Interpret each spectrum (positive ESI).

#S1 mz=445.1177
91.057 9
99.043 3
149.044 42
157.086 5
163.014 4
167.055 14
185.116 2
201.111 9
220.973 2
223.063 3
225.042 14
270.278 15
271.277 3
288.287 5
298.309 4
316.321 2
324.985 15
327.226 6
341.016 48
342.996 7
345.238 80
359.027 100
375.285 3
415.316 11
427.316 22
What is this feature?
Reads as siloxane background ion. Confidence 0.95. Observed at 18.3 min.

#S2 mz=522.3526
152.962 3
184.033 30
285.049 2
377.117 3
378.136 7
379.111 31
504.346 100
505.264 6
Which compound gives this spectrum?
The ion is C26H53NO7P+. This scan alone may not settle the call. Observed at 18.5 min.

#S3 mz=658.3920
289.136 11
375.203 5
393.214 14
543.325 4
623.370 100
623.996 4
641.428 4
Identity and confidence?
The ion is C37H56NO9+. This scan alone may not settle the call. Much of the strong signal is not assigned to this ion. Observed at 18.6 min.

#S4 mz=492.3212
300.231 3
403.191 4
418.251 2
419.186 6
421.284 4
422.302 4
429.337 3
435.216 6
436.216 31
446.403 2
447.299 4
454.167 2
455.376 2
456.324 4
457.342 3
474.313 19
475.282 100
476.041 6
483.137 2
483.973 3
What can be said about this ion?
Best ion formula, uncertain: C28H47NO4P+. This ion alone may not settle the call. Observed at 18.6 min.

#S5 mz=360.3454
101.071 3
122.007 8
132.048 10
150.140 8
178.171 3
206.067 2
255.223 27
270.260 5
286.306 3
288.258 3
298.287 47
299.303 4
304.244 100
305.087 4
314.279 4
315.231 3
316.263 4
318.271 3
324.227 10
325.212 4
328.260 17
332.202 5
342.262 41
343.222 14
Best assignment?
Best ion formula, uncertain: C21H46NO3+. Observed at 18.6 min.

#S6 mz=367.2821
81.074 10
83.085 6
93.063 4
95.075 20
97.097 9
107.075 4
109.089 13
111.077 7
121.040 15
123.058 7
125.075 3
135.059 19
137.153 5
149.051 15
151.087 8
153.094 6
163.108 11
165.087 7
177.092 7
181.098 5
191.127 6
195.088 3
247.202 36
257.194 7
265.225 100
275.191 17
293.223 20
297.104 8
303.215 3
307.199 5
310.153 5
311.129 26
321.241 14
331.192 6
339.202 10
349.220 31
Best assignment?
Losses from the precursor: C2H6O to 321.241. Low-mass fragments fit 83.085 C6H11+. Formula: undetermined. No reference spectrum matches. Observed at 18.7 min.

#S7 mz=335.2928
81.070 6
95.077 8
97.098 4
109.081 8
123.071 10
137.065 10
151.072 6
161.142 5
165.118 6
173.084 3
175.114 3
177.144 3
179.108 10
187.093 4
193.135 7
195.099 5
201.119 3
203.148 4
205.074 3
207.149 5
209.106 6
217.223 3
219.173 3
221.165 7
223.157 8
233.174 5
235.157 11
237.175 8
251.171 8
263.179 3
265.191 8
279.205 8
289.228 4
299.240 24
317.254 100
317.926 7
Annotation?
The ion is C22H39O2+. This scan alone may not settle the call. Much of the strong signal is not assigned to this ion. Observed at 18.8 min.

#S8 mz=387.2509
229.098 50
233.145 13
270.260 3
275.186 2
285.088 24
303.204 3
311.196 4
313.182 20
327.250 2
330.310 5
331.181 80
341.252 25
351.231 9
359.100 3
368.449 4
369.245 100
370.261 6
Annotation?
Best ion formula, uncertain: C24H35O4+. Much of the strong signal is not assigned to this ion. Observed at 18.9 min.

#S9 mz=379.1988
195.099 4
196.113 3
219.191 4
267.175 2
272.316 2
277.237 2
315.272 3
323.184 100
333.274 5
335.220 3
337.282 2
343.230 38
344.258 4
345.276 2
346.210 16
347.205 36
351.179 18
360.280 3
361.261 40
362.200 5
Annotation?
Best ion formula, uncertain: C20H33ClNaO3+. This ion alone may not settle the call. Much of the strong signal is not assigned to this ion. Observed at 19.0 min.

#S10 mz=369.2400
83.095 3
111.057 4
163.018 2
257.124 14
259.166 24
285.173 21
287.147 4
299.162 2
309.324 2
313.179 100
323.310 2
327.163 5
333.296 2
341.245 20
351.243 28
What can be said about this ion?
The ion is C24H33O3+. This scan alone may not settle the call. Confidence 0.93. Observed at 19.0 min.
Peak assignments: 313.179: C20H25O3+ loss of C4H8; 341.245: C23H33O2+ loss of CO

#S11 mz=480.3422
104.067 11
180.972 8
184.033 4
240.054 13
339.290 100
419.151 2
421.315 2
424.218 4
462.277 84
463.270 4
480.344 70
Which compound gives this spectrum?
The ion is C24H51NO6P+. This scan alone may not settle the call. Observed at 19.2 min.

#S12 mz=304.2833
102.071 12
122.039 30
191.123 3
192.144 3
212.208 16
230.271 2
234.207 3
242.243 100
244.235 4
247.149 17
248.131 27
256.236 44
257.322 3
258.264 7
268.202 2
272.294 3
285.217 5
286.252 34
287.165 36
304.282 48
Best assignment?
The ion is C17H38NO3+. This scan alone may not settle the call. Much of the strong signal is not assigned to this ion. Observed at 19.2 min.

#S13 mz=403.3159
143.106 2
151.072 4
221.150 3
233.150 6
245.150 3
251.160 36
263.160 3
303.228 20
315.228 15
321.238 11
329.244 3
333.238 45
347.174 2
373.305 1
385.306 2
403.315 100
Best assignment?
Low-mass fragments fit 143.106 C8H15O2+. Formula candidates: C24H44NaO3+ (score 0.09, explains 93%). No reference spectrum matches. Observed at 19.2 min.

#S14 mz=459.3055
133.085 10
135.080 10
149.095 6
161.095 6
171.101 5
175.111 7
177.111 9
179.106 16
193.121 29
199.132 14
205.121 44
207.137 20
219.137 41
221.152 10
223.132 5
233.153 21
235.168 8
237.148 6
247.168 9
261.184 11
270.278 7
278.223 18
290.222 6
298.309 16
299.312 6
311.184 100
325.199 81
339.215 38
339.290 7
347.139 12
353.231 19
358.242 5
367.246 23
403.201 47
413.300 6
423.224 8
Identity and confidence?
Low-mass fragments fit 171.101 C9H15O3+, 149.095 C10H13O+, 135.080 C9H11O+, 133.085 C6H13O3+. Formula: undetermined. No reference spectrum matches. Observed at 19.2 min.

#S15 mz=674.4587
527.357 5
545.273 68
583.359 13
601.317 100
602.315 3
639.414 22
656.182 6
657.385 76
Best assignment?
Best ion formula, uncertain: C39H64NO8+. This scan alone may not settle the call. Much of the strong signal is not assigned to this ion. Observed at 19.3 min.

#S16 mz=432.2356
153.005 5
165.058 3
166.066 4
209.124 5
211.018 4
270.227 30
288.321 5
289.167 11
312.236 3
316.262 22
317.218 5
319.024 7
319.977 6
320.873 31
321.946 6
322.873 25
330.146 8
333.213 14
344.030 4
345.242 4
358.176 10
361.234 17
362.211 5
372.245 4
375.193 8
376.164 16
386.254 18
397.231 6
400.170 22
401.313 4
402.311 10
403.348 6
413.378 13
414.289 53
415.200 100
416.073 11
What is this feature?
Best ion formula, uncertain: C24H34NO6+. This scan alone may not settle the call. Observed at 19.3 min.

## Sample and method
Organism or sample type: Homo sapiens
Instrument: LTQ Orbitrap Velos
Study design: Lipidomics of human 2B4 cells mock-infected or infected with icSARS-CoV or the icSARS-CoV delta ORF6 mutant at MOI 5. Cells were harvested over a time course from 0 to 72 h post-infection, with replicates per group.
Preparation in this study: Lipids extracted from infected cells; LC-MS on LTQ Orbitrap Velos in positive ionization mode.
Dose: MOI 5
Material: cells
Time: 48 h post-infection
Strain: 2B4
Method: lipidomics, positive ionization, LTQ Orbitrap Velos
Treatment: icSARS-CoV infection
Data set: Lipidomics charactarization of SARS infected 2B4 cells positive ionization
